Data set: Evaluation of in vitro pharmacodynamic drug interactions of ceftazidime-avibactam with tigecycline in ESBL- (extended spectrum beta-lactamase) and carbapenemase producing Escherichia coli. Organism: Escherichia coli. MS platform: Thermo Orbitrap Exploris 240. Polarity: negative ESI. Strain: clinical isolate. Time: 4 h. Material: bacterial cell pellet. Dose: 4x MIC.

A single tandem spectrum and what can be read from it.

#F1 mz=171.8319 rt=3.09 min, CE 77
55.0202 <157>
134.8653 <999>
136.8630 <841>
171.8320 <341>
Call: Likely inorganic or metal-containing ion. This scan alone may not settle the call.
